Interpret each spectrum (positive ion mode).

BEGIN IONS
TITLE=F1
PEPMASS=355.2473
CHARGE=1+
55.055 5 C4H7+
57.070 84 C4H9+
67.054 54 C5H7+
69.070 7 C5H9+
71.049 5 C4H7O+
71.060 10
71.086 13 C5H11+
81.070 15 C6H9+
83.085 11 C6H11+
85.065 4 C5H9O+
85.101 5 C6H13+
89.071 5
90.055 5
91.054 4 C7H7+
95.085 16 C7H11+
97.101 7 C7H13+
99.080 4 C6H11O+
109.101 100 C8H13+
110.104 6
116.070 6
119.085 8 C9H11+
127.112 51 C8H15O+
137.096 5 C9H13O+
155.106 10 C9H15O2+
173.117 32 C9H17O3+
218.868 4
276.873 4
308.900 31
309.901 6
331.916 9
355.247 89 precursor
END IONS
Best ion formula, uncertain: C20H35O5+. (p = 0.51). Observed at 8.0 min.

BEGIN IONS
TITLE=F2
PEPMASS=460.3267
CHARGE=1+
57.070 40 C4H9+
67.054 23 C5H7+
69.070 6 C5H9+
71.049 32 C4H7O+
71.086 33 C5H11+
81.070 15 C6H9+
83.086 8 C6H11+
85.065 4 C5H9O+
85.101 7 C6H13+
89.060 7
93.070 5 C7H9+
95.085 15 C7H11+
99.080 36 C6H11O+
107.086 6 C8H11+
109.101 59 C8H13+
119.085 7 C9H11+
121.101 5 C9H13+
127.112 34 C8H15O+
147.117 5 C11H15+
153.091 9 C9H13O2+
155.106 7 C9H15O2+
171.138 38 C10H19O2+
173.117 29 C9H17O3+
243.159 28 C13H23O4+
271.190 100 C15H27O4+
272.193 9
299.185 37 C16H27O5+
300.188 5
327.216 56 C18H31O5+
328.220 7
355.248 84 C20H35O5+
356.251 12
379.336 4
415.356 4
425.341 11
END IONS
Best ion formula, uncertain: C24H46NO7+. (p = 0.86). Observed at 7.9 min.
Chance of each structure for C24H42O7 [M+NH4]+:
- Ascorbyl stearate, CCCCCCCCCCCCCCCCCC(=O)OCC(O)C1OC(=O)C(O)=C1O: 22%
- not listed: 78%

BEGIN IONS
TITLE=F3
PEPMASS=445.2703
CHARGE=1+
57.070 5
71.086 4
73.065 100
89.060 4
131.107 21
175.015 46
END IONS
Candidate ion formulas, none certain: C23H42O6P+ (88% of fragment height). The first would be C23H41O6P as [M+H]+. Under C23H42O6P+: fragment formulas: 175.015 C6H8O4P+, 131.107 C7H15O2+, 73.065 C4H9O+, 71.086 C5H11+, 57.070 C4H9+. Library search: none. Observed at 7.9 min.

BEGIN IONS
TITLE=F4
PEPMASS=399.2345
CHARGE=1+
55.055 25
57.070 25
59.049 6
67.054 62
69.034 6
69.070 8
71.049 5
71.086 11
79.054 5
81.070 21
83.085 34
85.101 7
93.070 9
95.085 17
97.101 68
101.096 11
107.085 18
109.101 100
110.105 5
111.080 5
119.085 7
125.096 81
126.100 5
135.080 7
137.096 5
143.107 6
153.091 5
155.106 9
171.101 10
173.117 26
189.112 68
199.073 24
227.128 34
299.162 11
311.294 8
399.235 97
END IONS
Fragments with one fitting formula: 173.117 C9H17O3+, 171.101 C9H15O3+, 155.106 C9H15O2+, 143.107 C8H15O2+, 137.096 C9H13O+, 135.080 C9H11O+, 125.096 C8H13O+, 119.085 C9H11+, 111.080 C7H11O+, 109.101 C8H13+, 107.085 C8H11+, 101.096 C6H13O+, 97.101 C7H13+, 95.085 C7H11+, 93.070 C7H9+, 85.101 C6H13+, 83.085 C6H11+, 81.070 C6H9+, 71.086 C5H11+, 69.070 C5H9+, 69.034 C4H5O+, 67.054 C5H7+, 59.049 C3H7O+, 57.070 C4H9+, 55.055 C4H7+. Candidate ion formulas, none certain: C19H36NaO7+ (100% of fragment height). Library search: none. Observed at 8.0 min.

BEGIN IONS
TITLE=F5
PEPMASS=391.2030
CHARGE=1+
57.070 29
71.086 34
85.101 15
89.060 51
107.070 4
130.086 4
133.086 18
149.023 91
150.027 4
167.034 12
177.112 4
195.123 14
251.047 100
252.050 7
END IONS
Likely Isodecyl diphenyl phosphate, CC(C)CCCCCCCOP(=O)(Oc1ccccc1)Oc1ccccc1 (C22H31O4P, [M+H]+). Observed at 8.2 min.

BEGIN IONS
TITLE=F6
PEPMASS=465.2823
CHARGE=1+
57.070 11 C4H9+
59.049 2 C3H7O+
67.054 4 C5H7+
69.070 2 C5H9+
71.049 6 C4H7O+
71.086 10 C5H11+
81.070 4 C6H9+
83.085 2 C6H11+
85.101 4 C6H13+
87.044 5 C4H7O2+
89.060 8
95.085 4 C7H11+
97.101 2 C7H13+
99.080 6 C6H11O+
103.039 5 C4H7O3+
107.085 2 C8H11+
109.101 8 C8H13+
127.112 6 C8H15O+
133.086 5
155.106 2 C9H15O2+
173.117 2 C9H17O3+
195.099 18 C9H16NaO3+
207.120 2
209.116 2 C12H17O3+
223.131 3 C11H20NaO3+
253.127 2 C10H21O7+
271.190 10 C15H27O4+
293.171 4 C15H26NaO4+
299.185 2 C16H27O5+
321.167 6 C16H26NaO5+
327.217 2 C18H31O5+
349.198 7 C18H30NaO5+
355.247 4 C20H35O5+
377.229 12 C20H34NaO5+
384.318 2
465.280 100 precursor
END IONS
Best ion formula, uncertain: C24H42NaO7+. (p = 0.57). Observed at 7.9 min.

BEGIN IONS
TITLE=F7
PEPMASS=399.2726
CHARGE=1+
55.055 24 C4H7+
57.070 36 C4H9+
67.054 39 C5H7+
69.034 7 C4H5O+
69.070 11 C5H9+
71.086 42 C5H11+
79.054 6 C6H7+
81.070 38 C6H9+
83.085 34 C6H11+
85.101 26 C6H13+
93.070 8 C7H9+
95.085 40 C7H11+
97.101 83 C7H13+
101.096 9 C6H13O+
107.085 22 C8H11+
109.101 46 C8H13+
119.085 5 C9H11+
125.096 100 C8H13O+
126.099 6
133.101 4 C10H13+
135.080 9 C9H11O+
137.132 7 C10H17+
143.107 6 C8H15O2+
153.091 8 C9H13O2+
155.143 29 C10H19O+
171.101 11 C9H15O3+
173.117 11 C9H17O3+
189.112 85 C9H17O4+
190.115 6
199.073 16
227.128 32 C12H19O4+
299.162 10
311.294 8 C20H39O2+
353.320 4
399.275 79 precursor
END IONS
Best ion formula, uncertain: C22H39O6+. Possibly formed in the source. (p = 0.55). Observed at 7.9 min.

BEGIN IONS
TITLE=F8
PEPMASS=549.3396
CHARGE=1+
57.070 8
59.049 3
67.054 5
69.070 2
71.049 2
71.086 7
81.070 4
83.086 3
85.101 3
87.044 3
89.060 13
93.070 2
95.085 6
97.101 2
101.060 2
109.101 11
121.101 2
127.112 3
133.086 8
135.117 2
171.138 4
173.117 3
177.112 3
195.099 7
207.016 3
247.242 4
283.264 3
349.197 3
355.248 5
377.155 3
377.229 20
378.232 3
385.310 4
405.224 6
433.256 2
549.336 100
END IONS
Fragments with one fitting formula: 173.117 C9H17O3+, 171.138 C10H19O2+, 135.117 C10H15+, 133.086 C6H13O3+, 127.112 C8H15O+, 121.101 C9H13+, 109.101 C8H13+, 101.060 C5H9O2+, 97.101 C7H13+, 95.085 C7H11+, 93.070 C7H9+, 89.060 C4H9O2+, 87.044 C4H7O2+, 85.101 C6H13+, 83.086 C6H11+, 81.070 C6H9+, 71.086 C5H11+, 71.049 C4H7O+, 69.070 C5H9+, 67.054 C5H7+, 59.049 C3H7O+, 57.070 C4H9+. Formula: undetermined. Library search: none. Observed at 8.1 min.

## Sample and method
Source given for the study: built environment
MS platform: Q Exactive
Study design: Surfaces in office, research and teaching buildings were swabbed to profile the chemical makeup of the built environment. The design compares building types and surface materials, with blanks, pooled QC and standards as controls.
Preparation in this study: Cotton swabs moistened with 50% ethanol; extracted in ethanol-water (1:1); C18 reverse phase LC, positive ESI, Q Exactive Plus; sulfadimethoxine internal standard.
Material: metal surface swab
Setting: research building
Surface location: garbage_can
Extract: 50% ethanol
Method: C18 positive ESI Q Exactive Plus
Project: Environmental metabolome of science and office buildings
Keywords: built environment
MassIVE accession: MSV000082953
